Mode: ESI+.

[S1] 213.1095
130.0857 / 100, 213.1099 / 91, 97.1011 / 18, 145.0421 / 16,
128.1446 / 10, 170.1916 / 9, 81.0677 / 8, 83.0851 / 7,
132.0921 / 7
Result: Fragments with one fitting formula: 97.1011 C7H13+, 83.0851 C6H11+. It comes off at 14.2 min.

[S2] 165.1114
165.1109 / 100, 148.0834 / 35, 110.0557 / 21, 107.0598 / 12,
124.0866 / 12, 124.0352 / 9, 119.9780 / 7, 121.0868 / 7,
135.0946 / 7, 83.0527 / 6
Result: Mass differences fit NH3 to 148.0834. Fragments with one fitting formula: 107.0598 C6H7N2+. It comes off at 14.0 min.

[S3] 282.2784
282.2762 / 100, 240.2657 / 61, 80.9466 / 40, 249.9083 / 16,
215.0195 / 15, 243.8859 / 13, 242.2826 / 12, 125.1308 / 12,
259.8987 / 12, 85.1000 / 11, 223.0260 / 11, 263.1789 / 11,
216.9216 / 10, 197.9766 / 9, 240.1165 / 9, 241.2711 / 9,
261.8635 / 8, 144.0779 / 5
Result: Best ion formula, uncertain: C18H36NO+. Much of the strong signal is not assigned to this ion. It comes off at 13.9 min.

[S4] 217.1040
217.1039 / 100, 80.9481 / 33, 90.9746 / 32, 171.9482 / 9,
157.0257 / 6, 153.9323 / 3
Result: Likely inorganic or metal-containing ion. This scan alone may not settle the call. It comes off at 13.2 min.

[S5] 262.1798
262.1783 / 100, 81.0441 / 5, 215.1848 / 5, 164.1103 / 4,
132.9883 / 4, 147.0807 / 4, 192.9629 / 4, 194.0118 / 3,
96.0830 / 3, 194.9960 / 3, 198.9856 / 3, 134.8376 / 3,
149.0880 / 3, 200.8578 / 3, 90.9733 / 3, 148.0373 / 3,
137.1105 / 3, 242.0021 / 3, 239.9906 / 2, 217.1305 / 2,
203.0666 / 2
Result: Best ion formula, uncertain: C16H24NO2+. This scan alone may not settle the call. It comes off at 13.3 min.

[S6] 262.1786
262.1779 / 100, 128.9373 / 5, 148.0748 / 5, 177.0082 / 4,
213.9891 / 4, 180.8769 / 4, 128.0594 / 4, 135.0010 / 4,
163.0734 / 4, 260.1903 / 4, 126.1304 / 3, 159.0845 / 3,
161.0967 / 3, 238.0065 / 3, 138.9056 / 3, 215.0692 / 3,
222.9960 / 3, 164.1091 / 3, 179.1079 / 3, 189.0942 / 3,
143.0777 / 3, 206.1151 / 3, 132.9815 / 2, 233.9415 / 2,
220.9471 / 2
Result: Best ion formula, uncertain: C16H24NO2+. This scan alone may not settle the call. It comes off at 13.9 min.

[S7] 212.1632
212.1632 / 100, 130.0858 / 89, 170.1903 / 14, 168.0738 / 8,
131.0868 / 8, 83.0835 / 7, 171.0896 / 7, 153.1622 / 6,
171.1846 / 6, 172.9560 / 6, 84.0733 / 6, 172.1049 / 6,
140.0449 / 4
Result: Likely formula C12H21NO2 ([M+H]+, ion C12H22NO2+). This scan alone may not settle the call. It comes off at 13.8 min.
Assigned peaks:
  212.1632: C12H22NO2+ (precursor)
  153.1622: C11H21+
  130.0858: C6H12NO2+

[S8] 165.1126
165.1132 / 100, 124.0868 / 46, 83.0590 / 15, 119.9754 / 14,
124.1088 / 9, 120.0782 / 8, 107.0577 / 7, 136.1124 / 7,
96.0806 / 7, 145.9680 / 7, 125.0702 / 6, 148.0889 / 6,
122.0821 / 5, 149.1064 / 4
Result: Best ion formula, uncertain: C8H13N4+. This scan alone may not settle the call. It comes off at 13.3 min.
Assigned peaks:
  165.1132: C8H13N4+ (precursor)
  124.0868: C6H10N3+
  96.0806: C6H10N+
  83.0590: C4H7N2+

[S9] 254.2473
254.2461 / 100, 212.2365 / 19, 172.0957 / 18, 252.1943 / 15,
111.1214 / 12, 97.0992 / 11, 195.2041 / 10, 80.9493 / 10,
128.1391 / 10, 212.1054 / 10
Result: Best ion formula, uncertain: C16H32NO+. It comes off at 13.8 min.

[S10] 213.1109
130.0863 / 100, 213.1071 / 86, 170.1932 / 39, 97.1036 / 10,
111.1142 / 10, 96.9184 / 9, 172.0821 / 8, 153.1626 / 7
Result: Unknown. It comes off at 13.6 min.

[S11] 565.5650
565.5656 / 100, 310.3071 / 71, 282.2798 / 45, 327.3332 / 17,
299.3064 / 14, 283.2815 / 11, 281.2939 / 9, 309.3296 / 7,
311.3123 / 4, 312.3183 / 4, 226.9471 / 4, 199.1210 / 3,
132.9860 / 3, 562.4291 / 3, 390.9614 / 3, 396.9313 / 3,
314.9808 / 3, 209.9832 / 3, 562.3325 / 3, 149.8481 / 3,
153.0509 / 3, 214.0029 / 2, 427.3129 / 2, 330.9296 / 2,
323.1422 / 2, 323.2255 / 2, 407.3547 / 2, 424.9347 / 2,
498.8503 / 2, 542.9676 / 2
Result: Likely N-[2-(hexadecanoylamino)ethyl]octadecanamide, CCCCCCCCCCCCCCCCCC(=O)NCCNC(=O)CCCCCCCCCCCCCCC or a close isomer (C36H72N2O2, [M+H]+). Likely class: Fatty Acyls. This scan alone may not settle the call. It comes off at 14.3 min.
Assigned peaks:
  565.5656: C36H73N2O2+ (precursor)
  327.3332: C20H43N2O+
  310.3071: C20H40NO+
  281.2939: C18H37N2+
Possible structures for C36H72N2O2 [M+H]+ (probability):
  73% N-[2-(hexadecanoylamino)ethyl]octadecanamide, CCCCCCCCCCCCCCCCCC(=O)NCCNC(=O)CCCCCCCCCCCCCCC
  27% none of these

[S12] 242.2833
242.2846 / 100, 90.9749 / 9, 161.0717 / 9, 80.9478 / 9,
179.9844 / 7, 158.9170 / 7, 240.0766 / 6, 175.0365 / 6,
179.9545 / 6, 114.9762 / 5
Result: Best ion formula, uncertain: C16H36N+. It comes off at 13.8 min.

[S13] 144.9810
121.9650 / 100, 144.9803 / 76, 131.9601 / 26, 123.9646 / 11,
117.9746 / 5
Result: Likely inorganic or metal-containing ion. It comes off at 13.6 min.

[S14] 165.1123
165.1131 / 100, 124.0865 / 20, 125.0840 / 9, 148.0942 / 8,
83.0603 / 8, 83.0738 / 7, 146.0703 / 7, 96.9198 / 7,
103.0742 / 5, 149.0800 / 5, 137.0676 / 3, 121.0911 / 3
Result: Best ion formula, uncertain: C8H13N4+. This scan alone may not settle the call. It comes off at 14.6 min.

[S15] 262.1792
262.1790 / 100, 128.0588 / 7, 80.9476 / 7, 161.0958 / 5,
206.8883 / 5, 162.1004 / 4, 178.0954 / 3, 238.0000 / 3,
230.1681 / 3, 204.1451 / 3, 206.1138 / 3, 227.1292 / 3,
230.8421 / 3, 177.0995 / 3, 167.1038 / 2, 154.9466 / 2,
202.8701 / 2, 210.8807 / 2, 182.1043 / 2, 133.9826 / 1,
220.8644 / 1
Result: Best ion formula, uncertain: C16H24NO2+. This scan alone may not settle the call. It comes off at 14.4 min.

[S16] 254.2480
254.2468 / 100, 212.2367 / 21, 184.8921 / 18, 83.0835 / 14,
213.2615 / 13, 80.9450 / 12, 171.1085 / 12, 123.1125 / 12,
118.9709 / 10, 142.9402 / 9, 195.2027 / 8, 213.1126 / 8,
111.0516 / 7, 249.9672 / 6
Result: Best ion formula, uncertain: C16H32NO+. It comes off at 14.4 min.

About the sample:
Sample origin: Mus musculus
MS platform: Bruker impact HD (Q-TOF)
Study design: Untargeted metabolomics of maternal and fetal samples from mice at embryonic day 15.5 in a maternal immune stimulation (MIA) pregnancy model.
Time: embryonic day 15.5
Project: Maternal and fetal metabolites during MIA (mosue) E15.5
Tags: pregnancy, microbiome, fetomaternal, E15.5
